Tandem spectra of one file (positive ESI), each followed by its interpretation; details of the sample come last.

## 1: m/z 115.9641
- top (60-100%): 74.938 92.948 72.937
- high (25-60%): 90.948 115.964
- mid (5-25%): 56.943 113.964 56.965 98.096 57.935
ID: Reads as inorganic or metal-containing ion. tR 0.2 min.

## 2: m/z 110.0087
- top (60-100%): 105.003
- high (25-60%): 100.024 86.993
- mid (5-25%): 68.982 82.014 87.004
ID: Probably not a sample metabolite as such: magnesium adduct ion, MgC3H4NO2+. tR 0.2 min.

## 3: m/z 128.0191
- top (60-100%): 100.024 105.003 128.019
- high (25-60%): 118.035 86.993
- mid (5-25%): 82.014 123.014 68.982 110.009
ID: Probably not a sample metabolite as such: magnesium adduct ion, MgC3H6NO3+. tR 0.2 min.

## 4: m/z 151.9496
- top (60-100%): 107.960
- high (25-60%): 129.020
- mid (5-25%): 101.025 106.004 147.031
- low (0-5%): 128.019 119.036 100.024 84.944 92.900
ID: Reads as inorganic or metal-containing ion. tR 0.3 min.

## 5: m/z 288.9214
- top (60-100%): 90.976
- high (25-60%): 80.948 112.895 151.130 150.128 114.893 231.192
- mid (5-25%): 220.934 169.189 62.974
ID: Reads as inorganic or metal-containing ion. tR 0.3 min.

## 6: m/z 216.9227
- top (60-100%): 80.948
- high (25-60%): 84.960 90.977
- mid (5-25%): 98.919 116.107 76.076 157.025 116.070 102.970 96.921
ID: Reads as inorganic or metal-containing ion. tR 0.3 min.

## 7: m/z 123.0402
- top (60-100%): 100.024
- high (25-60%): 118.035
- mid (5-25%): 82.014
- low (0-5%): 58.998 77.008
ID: Probably not a sample metabolite as such: magnesium adduct ion, MgC4H7N2O+. tR 0.3 min.

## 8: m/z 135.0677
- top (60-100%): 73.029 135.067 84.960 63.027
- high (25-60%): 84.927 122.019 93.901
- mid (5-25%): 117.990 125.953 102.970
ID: Unassigned. tR 0.3 min.

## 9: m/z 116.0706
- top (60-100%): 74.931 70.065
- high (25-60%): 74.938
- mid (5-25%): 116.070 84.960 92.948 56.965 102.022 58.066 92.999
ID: Composition C5H10NO2+; not identified further. This scan alone may not settle the call. Much of the strong signal is not assigned to this ion. tR 0.3 min.

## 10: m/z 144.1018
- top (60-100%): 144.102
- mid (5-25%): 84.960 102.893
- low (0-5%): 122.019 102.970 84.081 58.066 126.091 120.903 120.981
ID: Best ion formula, uncertain: C7H14NO2+. tR 0.3 min.

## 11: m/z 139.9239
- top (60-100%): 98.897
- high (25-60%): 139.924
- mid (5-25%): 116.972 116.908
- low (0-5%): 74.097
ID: Reads as inorganic or metal-containing ion. tR 0.3 min.

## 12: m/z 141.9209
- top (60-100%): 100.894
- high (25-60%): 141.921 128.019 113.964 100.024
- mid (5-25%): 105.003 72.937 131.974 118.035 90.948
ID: Reads as inorganic or metal-containing ion. tR 0.3 min.

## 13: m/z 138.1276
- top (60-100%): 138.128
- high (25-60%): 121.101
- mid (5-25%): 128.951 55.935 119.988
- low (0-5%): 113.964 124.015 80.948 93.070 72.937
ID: Best ion formula, uncertain: C9H16N+. tR 0.3 min.

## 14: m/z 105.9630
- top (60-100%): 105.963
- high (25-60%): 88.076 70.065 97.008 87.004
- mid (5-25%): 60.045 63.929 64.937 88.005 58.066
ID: No confident match or formula. tR 0.3 min.

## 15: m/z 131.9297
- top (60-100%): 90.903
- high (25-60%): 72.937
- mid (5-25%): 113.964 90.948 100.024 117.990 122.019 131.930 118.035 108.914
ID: Reads as inorganic or metal-containing ion. tR 0.3 min.

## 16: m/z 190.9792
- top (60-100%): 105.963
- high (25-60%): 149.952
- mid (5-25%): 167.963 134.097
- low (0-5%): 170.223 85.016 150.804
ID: Reads as inorganic or metal-containing ion. tR 0.3 min.

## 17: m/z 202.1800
- top (60-100%): 202.180 [C11H24NO2+ precursor]
- high (25-60%): 102.091 [C5H12NO+ (C6H12O lost)]
- mid (5-25%): 62.060 [C2H8NO+ (C9H16O lost)]
- low (0-5%): 85.065 [C5H9O+ (C6H15NO lost)] 123.117 [C9H15+ (C2H9NO2 lost)] 146.117 [C7H16NO2+ (C4H8 lost)] 86.923 57.070
ID: [M+H]+ of C11H23NO2, probably 4-Hydroxy-1-(2-hydroxyethyl)-2,2,6,6-tetramethylpiperidine, CC1(C)CC(O)CC(C)(C)N1CCO. tR 0.3 min.
Structure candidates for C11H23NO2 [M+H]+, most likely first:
4-Hydroxy-1-(2-hydroxyethyl)-2,2,6,6-tetramethylpiperidine, CC1(C)CC(O)CC(C)(C)N1CCO: 0.78
1-(2-hydroxyethyl)-2,2,5,6-tetramethylpiperidin-4-ol, CC1C(O)CC(C)(C)N(CCO)C1C: 0.04
1-(2-hydroxyethyl)-2,2,5,5-tetramethylpiperidin-4-ol, CC1(C)CN(CCO)C(C)(C)CC1O: 0.04
other: 0.14

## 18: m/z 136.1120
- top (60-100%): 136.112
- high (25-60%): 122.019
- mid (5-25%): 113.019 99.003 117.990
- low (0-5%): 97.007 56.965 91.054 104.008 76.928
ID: Composition C9H14N+; not identified further. tR 0.4 min.

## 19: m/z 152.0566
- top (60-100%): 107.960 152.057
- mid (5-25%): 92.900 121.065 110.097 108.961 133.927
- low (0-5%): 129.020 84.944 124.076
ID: Composition C5H6N5O+; not identified further. This scan alone may not settle the call. tR 0.4 min.

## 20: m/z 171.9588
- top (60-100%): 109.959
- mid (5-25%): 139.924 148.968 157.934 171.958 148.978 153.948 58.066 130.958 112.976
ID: Reads as inorganic or metal-containing ion. tR 0.4 min.

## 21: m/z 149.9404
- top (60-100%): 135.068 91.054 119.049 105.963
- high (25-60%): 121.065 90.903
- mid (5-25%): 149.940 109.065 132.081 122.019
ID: Unknown. tR 0.4 min.

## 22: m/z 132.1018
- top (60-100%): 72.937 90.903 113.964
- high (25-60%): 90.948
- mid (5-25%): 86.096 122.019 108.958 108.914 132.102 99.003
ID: Composition C6H14NO2+; not identified further. Much of the strong signal is not assigned to this ion. tR 0.4 min.

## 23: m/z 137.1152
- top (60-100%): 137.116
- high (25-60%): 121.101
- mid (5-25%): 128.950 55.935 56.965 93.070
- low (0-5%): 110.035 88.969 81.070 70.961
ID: Unassigned. tR 0.4 min.

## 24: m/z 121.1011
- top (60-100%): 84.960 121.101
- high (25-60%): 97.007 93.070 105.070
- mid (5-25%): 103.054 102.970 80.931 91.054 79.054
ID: Best ion formula, uncertain: C9H13+. tR 0.4 min.

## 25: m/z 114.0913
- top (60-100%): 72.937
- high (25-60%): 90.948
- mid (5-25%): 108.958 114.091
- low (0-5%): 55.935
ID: Best ion formula, uncertain: C6H12NO+. Much of the strong signal is not assigned to this ion. tR 0.4 min.

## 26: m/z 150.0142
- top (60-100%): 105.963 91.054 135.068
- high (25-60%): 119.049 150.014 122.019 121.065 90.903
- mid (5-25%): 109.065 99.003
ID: Mass differences fit CO to 122.019. tR 0.4 min.

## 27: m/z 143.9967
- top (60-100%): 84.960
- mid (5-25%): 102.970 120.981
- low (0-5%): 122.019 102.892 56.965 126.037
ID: Reads as inorganic or metal-containing ion. tR 0.5 min.

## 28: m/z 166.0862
- top (60-100%): 120.081 [C8H10N+ (CH2O2 lost)]
- high (25-60%): 84.960 166.086 [C9H12NO2+ precursor]
- mid (5-25%): 142.967 148.111 102.970 124.086
ID: C9H12NO2+; most likely C9H11NO2 as [M+H]+. No structure assigned. This scan alone may not settle the call. tR 0.5 min.

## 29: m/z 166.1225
- top (60-100%): 166.123 [C10H16NO+ precursor] 120.081 [C8H10N+ (C2H6O lost)]
- high (25-60%): 84.960
- mid (5-25%): 142.967 148.112 [C10H14N+ (H2O lost)] 143.002 142.977 102.970
- low (0-5%): 136.884
ID: Best ion formula, uncertain: C10H16NO+. tR 0.5 min.

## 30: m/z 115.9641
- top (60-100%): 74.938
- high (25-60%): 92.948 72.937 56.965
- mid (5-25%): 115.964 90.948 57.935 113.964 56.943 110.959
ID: Reads as inorganic or metal-containing ion. tR 0.6 min.

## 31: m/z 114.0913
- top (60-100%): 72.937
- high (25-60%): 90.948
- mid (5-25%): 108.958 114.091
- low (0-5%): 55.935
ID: Best ion formula, uncertain: C6H12NO+. Much of the strong signal is not assigned to this ion. tR 0.8 min.

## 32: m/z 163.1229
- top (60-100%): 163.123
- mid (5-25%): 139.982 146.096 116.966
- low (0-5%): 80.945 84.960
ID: C10H15N2+; most likely C10H14N2 as [M+H]+. No structure assigned. tR 0.8 min.

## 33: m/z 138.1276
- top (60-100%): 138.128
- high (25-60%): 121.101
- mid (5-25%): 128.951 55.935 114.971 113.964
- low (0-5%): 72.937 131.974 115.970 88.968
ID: Composition C9H16N+; not identified further. This scan alone may not settle the call. tR 1.1 min.

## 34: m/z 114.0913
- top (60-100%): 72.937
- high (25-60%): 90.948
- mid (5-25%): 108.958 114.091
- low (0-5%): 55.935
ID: Best ion formula, uncertain: C6H12NO+. Much of the strong signal is not assigned to this ion. tR 1.3 min.

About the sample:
Acquired on: Q Exactive
Method: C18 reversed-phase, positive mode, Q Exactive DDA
Run type: blank
Data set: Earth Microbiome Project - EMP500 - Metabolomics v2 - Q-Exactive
